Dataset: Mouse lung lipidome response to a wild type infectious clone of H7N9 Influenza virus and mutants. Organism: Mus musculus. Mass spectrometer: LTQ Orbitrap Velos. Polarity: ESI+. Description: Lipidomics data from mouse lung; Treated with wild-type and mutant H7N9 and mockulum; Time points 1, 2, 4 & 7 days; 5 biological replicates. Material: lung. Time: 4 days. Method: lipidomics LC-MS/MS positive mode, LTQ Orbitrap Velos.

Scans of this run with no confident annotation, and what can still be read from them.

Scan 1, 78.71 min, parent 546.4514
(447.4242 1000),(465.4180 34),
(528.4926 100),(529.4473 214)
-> Tentative composition C34H60NO4+. A better scan would help confirm this.

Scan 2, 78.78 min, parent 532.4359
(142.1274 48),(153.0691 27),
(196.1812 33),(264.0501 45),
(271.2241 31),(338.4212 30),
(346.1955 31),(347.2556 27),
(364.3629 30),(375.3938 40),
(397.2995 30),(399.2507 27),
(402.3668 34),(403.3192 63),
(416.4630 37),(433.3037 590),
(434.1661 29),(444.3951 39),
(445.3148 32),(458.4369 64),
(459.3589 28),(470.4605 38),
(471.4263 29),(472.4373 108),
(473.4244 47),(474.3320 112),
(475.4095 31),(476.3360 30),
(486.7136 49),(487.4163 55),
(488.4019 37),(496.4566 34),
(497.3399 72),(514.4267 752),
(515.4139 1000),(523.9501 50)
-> Tentative composition C33H58NO4+.

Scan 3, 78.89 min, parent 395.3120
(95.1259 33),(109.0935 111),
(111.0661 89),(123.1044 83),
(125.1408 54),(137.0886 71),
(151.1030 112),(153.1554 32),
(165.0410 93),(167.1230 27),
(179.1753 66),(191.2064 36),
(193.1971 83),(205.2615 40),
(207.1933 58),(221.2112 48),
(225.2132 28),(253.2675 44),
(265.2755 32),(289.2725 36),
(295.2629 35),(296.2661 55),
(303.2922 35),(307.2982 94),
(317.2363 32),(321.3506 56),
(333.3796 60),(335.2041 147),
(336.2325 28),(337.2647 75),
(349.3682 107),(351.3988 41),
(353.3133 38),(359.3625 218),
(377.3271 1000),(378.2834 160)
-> Low-mass fragments fit 165.0410 C6H5N4O2+, 111.0661 C4H7N4+. No formula scored well. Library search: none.

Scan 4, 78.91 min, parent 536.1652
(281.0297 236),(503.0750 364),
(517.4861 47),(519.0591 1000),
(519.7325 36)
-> Likely siloxane background ion. A better scan would help confirm this.

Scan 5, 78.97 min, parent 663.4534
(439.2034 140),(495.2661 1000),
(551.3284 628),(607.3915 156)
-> Likely Tris(2,4-di-tert-butylphenyl)phosphate, CC(C)(C)c1ccc(OP(=O)(Oc2ccc(C(C)(C)C)cc2C(C)(C)C)Oc2ccc(C(C)(C)C)cc2C(C)(C)C)c(C(C)(C)C)c1 (C42H63O4P, [M+H]+). Class: Organic phosphoric acids and derivatives.
Assigned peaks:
  607.3915 C38H56O4P+ (C4H8 lost)
  551.3284 C34H48O4P+
  495.2661 C30H40O4P+
  439.2034 C26H32O4P+
Candidates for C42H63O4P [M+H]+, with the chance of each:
  Tris(2,4-di-tert-butylphenyl)phosphate, CC(C)(C)c1ccc(OP(=O)(Oc2ccc(C(C)(C)C)cc2C(C)(C)C)Oc2ccc(C(C)(C)C)cc2C(C)(C)C)c(C(C)(C)C)c1 0.80
  tris(3,5-ditert-butylphenyl) phosphate, CC(C)(C)c1cc(OP(=O)(Oc2cc(C(C)(C)C)cc(C(C)(C)C)c2)Oc2cc(C(C)(C)C)cc(C(C)(C)C)c2)cc(C(C)(C)C)c1 0.04
  other 0.16

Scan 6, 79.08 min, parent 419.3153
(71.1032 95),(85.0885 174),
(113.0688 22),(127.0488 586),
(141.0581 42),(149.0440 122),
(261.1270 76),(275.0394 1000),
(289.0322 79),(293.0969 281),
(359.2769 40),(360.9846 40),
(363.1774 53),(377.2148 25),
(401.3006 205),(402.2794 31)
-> Tentative composition C26H43O4+. A better scan would help confirm this. Some main peaks are unassigned, so the spectrum may be mixed.

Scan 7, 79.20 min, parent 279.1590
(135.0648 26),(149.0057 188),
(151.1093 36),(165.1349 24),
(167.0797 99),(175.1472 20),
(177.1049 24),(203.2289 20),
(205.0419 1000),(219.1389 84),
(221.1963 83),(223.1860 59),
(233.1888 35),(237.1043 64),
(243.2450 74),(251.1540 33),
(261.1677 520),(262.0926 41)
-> Composition C16H23O4+; not identified further. A better scan would help confirm this. Some main peaks are unassigned, so the spectrum may be mixed.

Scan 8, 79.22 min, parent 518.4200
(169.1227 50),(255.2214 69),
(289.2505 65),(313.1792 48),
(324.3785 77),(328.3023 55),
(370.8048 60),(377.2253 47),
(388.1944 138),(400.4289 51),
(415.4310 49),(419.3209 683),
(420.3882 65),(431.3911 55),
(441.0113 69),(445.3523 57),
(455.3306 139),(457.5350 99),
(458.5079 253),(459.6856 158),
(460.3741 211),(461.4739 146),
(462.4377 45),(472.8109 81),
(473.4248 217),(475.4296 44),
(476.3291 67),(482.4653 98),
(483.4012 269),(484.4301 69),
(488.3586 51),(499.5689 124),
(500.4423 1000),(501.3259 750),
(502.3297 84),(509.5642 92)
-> Tentative composition C32H56NO4+.

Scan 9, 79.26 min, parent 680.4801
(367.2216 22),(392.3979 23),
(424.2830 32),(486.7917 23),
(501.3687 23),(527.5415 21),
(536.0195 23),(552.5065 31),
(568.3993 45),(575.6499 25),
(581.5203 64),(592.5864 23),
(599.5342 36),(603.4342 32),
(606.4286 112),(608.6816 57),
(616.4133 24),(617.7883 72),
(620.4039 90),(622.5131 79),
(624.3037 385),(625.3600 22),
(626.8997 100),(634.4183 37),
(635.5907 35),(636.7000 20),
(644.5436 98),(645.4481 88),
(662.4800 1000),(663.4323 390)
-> Tentative composition C42H67NO4P+. Another ion of the same compound would help confirm this. Some main peaks are unassigned, so the spectrum may be mixed.

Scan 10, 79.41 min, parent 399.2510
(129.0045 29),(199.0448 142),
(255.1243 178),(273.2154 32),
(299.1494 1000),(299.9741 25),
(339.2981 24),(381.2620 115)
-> Composition C18H40O7P+; not identified further. A better scan would help confirm this. Some main peaks are unassigned, so the spectrum may be mixed.

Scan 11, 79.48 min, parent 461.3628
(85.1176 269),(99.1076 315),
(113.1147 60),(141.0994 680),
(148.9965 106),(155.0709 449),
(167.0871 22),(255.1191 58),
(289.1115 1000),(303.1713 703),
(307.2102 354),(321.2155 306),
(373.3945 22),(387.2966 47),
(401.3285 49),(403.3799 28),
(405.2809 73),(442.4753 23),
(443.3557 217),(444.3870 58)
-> Composition C29H49O4+; not identified further. A better scan would help confirm this. Some main peaks are unassigned, so the spectrum may be mixed.

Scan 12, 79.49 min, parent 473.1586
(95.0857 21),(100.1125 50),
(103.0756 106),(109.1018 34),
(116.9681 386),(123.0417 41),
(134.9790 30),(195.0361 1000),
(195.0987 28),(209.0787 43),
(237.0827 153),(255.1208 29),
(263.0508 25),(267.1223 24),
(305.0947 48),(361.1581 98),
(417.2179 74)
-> Low-mass fragments fit 103.0756 C5H11O2+, 100.1125 C6H14N+. No formula scored well. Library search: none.

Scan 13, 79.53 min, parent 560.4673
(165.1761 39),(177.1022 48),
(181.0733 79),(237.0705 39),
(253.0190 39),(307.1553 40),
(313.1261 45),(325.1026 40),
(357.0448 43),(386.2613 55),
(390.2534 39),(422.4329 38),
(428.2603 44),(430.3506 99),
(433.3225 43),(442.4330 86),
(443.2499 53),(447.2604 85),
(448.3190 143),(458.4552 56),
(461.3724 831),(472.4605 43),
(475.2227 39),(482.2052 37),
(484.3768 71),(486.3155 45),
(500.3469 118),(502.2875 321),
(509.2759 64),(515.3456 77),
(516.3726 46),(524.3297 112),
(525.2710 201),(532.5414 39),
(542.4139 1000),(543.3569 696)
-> Composition C35H62NO4+; not identified further. A better scan would help confirm this. Some main peaks are unassigned, so the spectrum may be mixed.

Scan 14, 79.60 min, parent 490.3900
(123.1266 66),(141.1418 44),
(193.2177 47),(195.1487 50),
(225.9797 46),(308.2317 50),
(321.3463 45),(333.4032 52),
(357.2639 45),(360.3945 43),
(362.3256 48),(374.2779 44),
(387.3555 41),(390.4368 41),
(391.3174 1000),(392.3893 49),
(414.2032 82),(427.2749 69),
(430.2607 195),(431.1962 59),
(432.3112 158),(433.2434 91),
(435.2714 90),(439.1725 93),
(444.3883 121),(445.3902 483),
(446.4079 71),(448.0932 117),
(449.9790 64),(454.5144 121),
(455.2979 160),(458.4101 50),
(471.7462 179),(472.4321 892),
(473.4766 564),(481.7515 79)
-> Tentative composition C30H52NO4+.

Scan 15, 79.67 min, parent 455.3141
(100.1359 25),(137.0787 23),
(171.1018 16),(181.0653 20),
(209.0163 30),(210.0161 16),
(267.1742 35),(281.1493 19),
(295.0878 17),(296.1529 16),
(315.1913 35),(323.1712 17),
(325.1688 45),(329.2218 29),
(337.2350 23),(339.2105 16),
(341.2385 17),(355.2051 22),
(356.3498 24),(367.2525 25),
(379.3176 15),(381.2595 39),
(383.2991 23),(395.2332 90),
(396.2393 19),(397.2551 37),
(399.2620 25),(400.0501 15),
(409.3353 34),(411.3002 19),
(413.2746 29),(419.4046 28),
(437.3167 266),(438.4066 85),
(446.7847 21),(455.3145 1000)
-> Tentative composition C27H44NaO4+. A better scan would help confirm this.

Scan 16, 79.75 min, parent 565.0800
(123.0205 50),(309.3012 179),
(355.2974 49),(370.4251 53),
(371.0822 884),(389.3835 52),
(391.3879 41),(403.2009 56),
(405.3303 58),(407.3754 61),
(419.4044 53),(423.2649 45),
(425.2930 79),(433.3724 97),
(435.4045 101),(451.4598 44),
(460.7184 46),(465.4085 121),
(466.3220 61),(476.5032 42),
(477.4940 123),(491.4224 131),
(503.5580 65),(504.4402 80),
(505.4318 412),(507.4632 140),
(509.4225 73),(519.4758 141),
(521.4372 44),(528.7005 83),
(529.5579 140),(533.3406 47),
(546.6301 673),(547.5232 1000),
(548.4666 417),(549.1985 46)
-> Tentative composition C16H27N2O16P2+. A better scan would help confirm this.
